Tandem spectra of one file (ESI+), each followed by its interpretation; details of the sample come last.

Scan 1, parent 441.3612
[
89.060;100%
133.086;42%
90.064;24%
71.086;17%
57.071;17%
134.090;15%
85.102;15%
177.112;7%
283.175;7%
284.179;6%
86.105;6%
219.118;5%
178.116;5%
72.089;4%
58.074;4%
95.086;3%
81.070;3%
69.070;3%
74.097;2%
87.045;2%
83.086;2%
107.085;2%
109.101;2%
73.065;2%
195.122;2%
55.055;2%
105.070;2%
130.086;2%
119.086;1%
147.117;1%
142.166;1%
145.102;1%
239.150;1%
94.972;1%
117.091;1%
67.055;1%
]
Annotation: Ion C22H50NO7+, likely [M+NH4]+ of C22H46O7; structure open. The selected precursor is its M+1 isotope peak. Retention 9.9 min.

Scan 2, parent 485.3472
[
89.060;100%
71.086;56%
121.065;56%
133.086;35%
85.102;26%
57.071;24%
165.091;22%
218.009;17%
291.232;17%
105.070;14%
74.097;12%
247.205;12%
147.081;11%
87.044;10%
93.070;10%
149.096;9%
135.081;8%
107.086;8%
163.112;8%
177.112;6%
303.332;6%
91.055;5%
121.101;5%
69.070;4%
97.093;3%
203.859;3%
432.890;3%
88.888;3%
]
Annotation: Tentatively CCCCCCCCCc1ccc(OCCOCCOCCOCCOCCOCCO)cc1 or a related isomer (C27H48O7, [M+H]+). Class: Phenol ethers. Retention 10.3 min.
Candidates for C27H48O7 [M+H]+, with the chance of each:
CCCCCCCCCc1ccc(OCCOCCOCCOCCOCCOCCO)cc1: 0.32
CCCCCCC(C)(C)c1ccc(OCCOCCOCCOCCOCCOCCO)cc1: 0.12
CCC(C)CCC(CC)c1ccc(OCCOCCOCCOCCOCCOCCO)cc1: 0.04
something else: 0.52
Fragment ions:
57.071: C4H9+
69.070: C5H9+
71.086: C5H11+
85.102: C6H13+
87.044: C4H7O2+
91.055: C7H7+
93.070: C7H9+
105.070: C8H9+
107.086: C8H11+
121.065: C8H9O+
121.101: C9H13+
135.081: C9H11O+
147.081: C10H11O+
149.096: C10H13O+
163.112: C11H15O+
165.091: C10H13O2+
247.205: C17H27O+
291.232: C19H31O2+ loss of C8H18O5

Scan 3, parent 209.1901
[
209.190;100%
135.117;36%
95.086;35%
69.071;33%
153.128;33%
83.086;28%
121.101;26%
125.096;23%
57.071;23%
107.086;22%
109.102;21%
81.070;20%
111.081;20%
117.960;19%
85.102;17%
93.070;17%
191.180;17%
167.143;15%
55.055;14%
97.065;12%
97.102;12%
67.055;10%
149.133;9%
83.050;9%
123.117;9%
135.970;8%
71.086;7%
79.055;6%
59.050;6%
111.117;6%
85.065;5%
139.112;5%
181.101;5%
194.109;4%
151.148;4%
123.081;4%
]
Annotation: The ion is C14H25O+. Retention 10.1 min.
Candidates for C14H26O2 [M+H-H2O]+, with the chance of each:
2,4,7,9-Tetramethyl-5-decyne-4,7-diol, CC(C)CC(C)(O)C#CC(C)(O)CC(C)C: 0.30
something else: 0.70
Fragment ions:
55.055: C4H7+ loss of C10H18O
57.071: C4H9+ loss of C10H16O
59.050: C3H7O+ loss of C11H18
67.055: C5H7+ loss of C9H18O
69.071: C5H9+ loss of C9H16O
71.086: C5H11+ loss of C9H14O
79.055: C6H7+ loss of C8H18O
81.070: C6H9+ loss of C8H16O
83.050: C5H7O+ loss of C9H18
83.086: C6H11+ loss of C8H14O
85.065: C5H9O+ loss of C9H16
85.102: C6H13+ loss of C8H12O
93.070: C7H9+ loss of C7H16O
95.086: C7H11+ loss of C7H14O
97.065: C6H9O+ loss of C8H16
97.102: C7H13+ loss of C7H12O
107.086: C8H11+ loss of C6H14O
109.102: C8H13+ loss of C6H12O
111.081: C7H11O+ loss of C7H14
111.117: C8H15+ loss of C6H10O
121.101: C9H13+ loss of C5H12O
123.081: C8H11O+ loss of C6H14
123.117: C9H15+ loss of C5H10O
125.096: C8H13O+ loss of C6H12
135.117: C10H15+ loss of C4H10O
139.112: C9H15O+ loss of C5H10
149.133: C11H17+ loss of C3H8O
151.148: C11H19+ loss of C3H6O
153.128: C10H17O+ loss of C4H8
167.143: C11H19O+ loss of C3H6
191.180: C14H23+ loss of H2O
209.190: precursor

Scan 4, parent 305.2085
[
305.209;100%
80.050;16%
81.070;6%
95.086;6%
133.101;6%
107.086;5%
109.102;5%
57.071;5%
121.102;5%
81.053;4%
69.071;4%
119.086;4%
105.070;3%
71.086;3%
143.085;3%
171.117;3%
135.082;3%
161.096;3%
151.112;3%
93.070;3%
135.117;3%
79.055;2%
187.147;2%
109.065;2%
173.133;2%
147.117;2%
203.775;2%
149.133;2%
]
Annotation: The ion is C17H30NaO3+. This ion alone may not settle the call. Retention 10.5 min.
Fragment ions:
57.071: C4H9+
69.071: C5H9+
71.086: C5H11+
79.055: C6H7+
81.070: C6H9+
93.070: C7H9+
95.086: C7H11+
105.070: C8H9+
107.086: C8H11+ loss of C9H19NaO3
109.065: C7H9O+ loss of C10H21NaO2
109.102: C8H13+ loss of C9H17NaO3
119.086: C9H11+ loss of C8H19NaO3
121.102: C9H13+ loss of C8H17NaO3
133.101: C10H13+ loss of C7H17NaO3
135.082: C9H11O+ loss of C8H19NaO2
135.117: C10H15+ loss of C7H15NaO3
147.117: C11H15+ loss of C6H15NaO3
149.133: C11H17+ loss of C6H13NaO3
151.112: C10H15O+ loss of C7H15NaO2
161.096: C11H13O+ loss of C6H17NaO2
305.209: precursor

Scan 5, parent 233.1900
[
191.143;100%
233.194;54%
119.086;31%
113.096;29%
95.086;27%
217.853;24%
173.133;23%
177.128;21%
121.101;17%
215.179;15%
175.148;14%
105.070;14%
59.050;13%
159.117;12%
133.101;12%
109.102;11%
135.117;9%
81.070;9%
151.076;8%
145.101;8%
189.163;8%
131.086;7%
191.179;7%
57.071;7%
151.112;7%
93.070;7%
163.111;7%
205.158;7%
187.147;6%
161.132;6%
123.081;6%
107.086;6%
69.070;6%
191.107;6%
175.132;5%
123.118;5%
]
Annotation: Neutral losses: C3H6 to 191.143, C4H8 to 177.128. Small ions: 173.133 C13H17+, 159.117 C12H15+, 135.117 C10H15+, 133.101 C10H13+, 131.086 C10H11+, 123.118 C9H15+, 123.081 C8H11O+, 121.101 C9H13+, 119.086 C9H11+, 113.096 C7H13O+, 109.102 C8H13+, 107.086 C8H11+, 105.070 C8H9+, 95.086 C7H11+, 93.070 C7H9+, 81.070 C6H9+, 69.070 C5H9+, 57.071 C4H9+. Retention 10.6 min.

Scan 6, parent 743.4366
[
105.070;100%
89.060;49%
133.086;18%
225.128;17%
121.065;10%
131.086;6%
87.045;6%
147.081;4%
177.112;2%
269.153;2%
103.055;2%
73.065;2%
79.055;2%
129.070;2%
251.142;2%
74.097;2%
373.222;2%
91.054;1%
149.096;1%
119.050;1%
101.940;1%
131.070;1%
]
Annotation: Small ions: 133.086 C6H13O3+, 131.086 C10H11+, 121.065 C8H9O+, 105.070 C8H9+, 89.060 C4H9O2+, 87.045 C4H7O2+. Retention 10.1 min.

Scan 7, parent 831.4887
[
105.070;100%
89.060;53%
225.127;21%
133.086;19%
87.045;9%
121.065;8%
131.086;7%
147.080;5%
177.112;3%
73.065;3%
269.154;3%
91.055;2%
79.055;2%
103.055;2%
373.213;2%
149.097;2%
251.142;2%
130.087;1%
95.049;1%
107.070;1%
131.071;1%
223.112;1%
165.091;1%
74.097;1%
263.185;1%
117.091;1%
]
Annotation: Small ions: 133.086 C6H13O3+, 131.086 C10H11+, 121.065 C8H9O+, 105.070 C8H9+, 89.060 C4H9O2+, 87.045 C4H7O2+. Retention 10.0 min.

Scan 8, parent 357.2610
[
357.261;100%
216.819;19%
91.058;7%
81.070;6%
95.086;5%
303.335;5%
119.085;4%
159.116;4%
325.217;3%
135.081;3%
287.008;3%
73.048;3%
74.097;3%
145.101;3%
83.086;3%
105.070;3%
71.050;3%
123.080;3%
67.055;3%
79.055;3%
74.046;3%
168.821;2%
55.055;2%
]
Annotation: The ion is C18H38NaO5+. This ion alone may not settle the call. Retention 10.6 min.

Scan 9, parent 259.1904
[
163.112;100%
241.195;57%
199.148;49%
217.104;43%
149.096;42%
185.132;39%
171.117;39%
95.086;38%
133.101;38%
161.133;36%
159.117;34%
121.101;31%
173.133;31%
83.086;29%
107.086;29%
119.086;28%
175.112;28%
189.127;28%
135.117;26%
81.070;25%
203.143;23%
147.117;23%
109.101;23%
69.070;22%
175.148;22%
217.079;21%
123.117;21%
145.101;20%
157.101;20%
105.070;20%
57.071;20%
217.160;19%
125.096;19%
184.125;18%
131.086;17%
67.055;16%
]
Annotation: Tentative composition C14H27O4+. Retention 10.4 min.
Fragment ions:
57.071: C4H9+
67.055: C5H7+ loss of C9H20O4
69.070: C5H9+ loss of C9H18O4
81.070: C6H9+ loss of C8H18O4
83.086: C6H11+ loss of C8H16O4
95.086: C7H11+ loss of C7H16O4
105.070: C8H9+ loss of C6H18O4
107.086: C8H11+ loss of C6H16O4
109.101: C8H13+ loss of C6H14O4
119.086: C9H11+ loss of C5H16O4
121.101: C9H13+ loss of C5H14O4
123.117: C9H15+ loss of C5H12O4
125.096: C8H13O+ loss of C6H14O3
131.086: C10H11+ loss of C4H16O4
133.101: C10H13+ loss of C4H14O4
135.117: C10H15+ loss of C4H12O4
145.101: C11H13+ loss of C3H14O4
147.117: C11H15+ loss of C3H12O4
157.101: C12H13+ loss of C2H14O4
159.117: C12H15+ loss of C2H12O4
161.133: C12H17+ loss of C2H10O4
163.112: C11H15O+ loss of C3H12O3
171.117: C13H15+ loss of CH12O4
173.133: C13H17+ loss of CH10O4
175.112: C12H15O+ loss of C2H12O3
175.148: C13H19+ loss of CH8O4
189.127: C13H17O+ loss of CH10O3

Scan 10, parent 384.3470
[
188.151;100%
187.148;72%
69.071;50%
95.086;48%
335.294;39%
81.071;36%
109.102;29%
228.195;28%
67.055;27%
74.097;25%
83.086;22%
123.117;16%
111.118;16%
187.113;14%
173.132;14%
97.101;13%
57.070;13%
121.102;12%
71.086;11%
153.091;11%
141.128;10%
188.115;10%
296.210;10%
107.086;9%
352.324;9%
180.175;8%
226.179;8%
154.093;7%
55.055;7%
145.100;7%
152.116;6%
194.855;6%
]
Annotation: Tentative composition C23H46NO3+. Retention 10.6 min.
Fragment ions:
55.055: C4H7+
57.070: C4H9+
67.055: C5H7+
69.071: C5H9+
71.086: C5H11+
74.097: C4H12N+
81.071: C6H9+
83.086: C6H11+
95.086: C7H11+
97.101: C7H13+
107.086: C8H11+
109.102: C8H13+
111.118: C8H15+
121.102: C9H13+
123.117: C9H15+
141.128: C9H17O+
153.091: C9H13O2+
173.132: C13H17+
180.175: C12H22N+
187.148: C14H19+ loss of C9H27NO3

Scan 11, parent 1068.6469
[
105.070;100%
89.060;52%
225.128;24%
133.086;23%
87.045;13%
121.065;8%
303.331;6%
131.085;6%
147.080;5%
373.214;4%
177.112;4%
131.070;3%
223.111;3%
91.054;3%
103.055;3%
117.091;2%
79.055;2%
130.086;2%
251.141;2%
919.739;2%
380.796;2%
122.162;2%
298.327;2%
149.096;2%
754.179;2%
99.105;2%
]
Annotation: Small ions: 133.086 C6H13O3+, 131.085 C10H11+, 121.065 C8H9O+, 105.070 C8H9+, 89.060 C4H9O2+, 87.045 C4H7O2+. Retention 10.0 min.

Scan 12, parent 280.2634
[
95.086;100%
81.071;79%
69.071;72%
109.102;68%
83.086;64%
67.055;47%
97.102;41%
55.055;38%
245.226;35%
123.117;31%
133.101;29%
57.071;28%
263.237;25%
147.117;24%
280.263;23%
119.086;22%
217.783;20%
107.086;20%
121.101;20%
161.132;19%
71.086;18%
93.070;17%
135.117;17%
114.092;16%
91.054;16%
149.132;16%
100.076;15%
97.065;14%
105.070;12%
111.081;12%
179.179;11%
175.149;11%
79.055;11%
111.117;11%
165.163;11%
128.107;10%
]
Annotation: A weak lead: FA 18:2 amide, C18H33NO, [M+H]+. Retention 10.1 min.
Fragment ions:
55.055: C4H7+
57.071: C4H9+
67.055: C5H7+
69.071: C5H9+
71.086: C5H11+
79.055: C6H7+
81.071: C6H9+ loss of C12H25NO
83.086: C6H11+ loss of C12H23NO
91.054: C7H7+ loss of C11H27NO
93.070: C7H9+ loss of C11H25NO
95.086: C7H11+ loss of C11H23NO
97.065: C6H9O+ loss of C12H25N
97.102: C7H13+ loss of C11H21NO
100.076: C5H10NO+ loss of C13H24
105.070: C8H9+ loss of C10H25NO
107.086: C8H11+ loss of C10H23NO
109.102: C8H13+ loss of C10H21NO
111.081: C7H11O+ loss of C11H23N
111.117: C8H15+ loss of C10H19NO
114.092: C6H12NO+ loss of C12H22
119.086: C9H11+ loss of C9H23NO
121.101: C9H13+ loss of C9H21NO
123.117: C9H15+ loss of C9H19NO
128.107: C7H14NO+ loss of C11H20
133.101: C10H13+ loss of C8H21NO
135.117: C10H15+ loss of C8H19NO
147.117: C11H15+ loss of C7H19NO
149.132: C11H17+ loss of C7H17NO
165.163: C12H21+ loss of C6H13NO
179.179: C13H23+ loss of C5H11NO
245.226: C18H29+ loss of H2O + NH3
263.237: C18H31O+ loss of NH3
280.263: precursor

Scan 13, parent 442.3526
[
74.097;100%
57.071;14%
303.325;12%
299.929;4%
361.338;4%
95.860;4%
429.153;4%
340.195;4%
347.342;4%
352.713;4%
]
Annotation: Small ions: 74.097 C4H12N+. Ranked ion formulas (unconfirmed): C25H48NO5+ (32% of fragment height). Retention 10.6 min.

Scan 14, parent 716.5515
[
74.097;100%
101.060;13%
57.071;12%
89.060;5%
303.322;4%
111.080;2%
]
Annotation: Small ions: 101.060 C5H9O2+, 74.097 C4H12N+. Retention 9.8 min.

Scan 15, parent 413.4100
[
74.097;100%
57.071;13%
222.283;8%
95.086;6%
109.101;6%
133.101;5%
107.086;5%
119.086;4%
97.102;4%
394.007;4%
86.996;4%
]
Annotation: Ranked ion formulas (unconfirmed): C25H53N2O2+ (57% of fragment height). The first would be C25H52N2O2 as [M+H]+. Under C25H53N2O2+: peaks explained: 133.101 C10H13+, 119.086 C9H11+, 109.101 C8H13+, 107.086 C8H11+, 97.102 C7H13+, 95.086 C7H11+, 74.097 C4H12N+, 57.071 C4H9+. Retention 10.7 min.

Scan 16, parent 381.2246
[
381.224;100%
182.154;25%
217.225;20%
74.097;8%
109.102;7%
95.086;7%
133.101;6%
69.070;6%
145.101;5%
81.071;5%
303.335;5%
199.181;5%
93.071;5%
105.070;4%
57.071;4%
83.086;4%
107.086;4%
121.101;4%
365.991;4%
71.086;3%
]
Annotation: Small ions: 145.101 C11H13+, 133.101 C10H13+, 121.101 C9H13+, 109.102 C8H13+, 107.086 C8H11+, 105.070 C8H9+, 95.086 C7H11+, 93.071 C7H9+, 83.086 C6H11+, 74.097 C4H12N+, 71.086 C5H11+, 69.070 C5H9+. Retention 10.3 min.

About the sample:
Source given for the study: environmental samples
MS platform: Q Exactive HF
Study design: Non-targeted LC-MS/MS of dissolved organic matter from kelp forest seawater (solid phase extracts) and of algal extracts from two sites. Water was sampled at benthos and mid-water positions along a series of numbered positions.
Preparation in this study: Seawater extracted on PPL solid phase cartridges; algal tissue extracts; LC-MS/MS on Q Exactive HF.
Sample metadata: setting: kelp forest site 2; extract: PPL solid phase extraction; water position: Mid_water; material: seawater dissolved organic matter
Dataset: Non-targeted Metabolomics from Kelp Forest Dissolved Organic Matter
Repository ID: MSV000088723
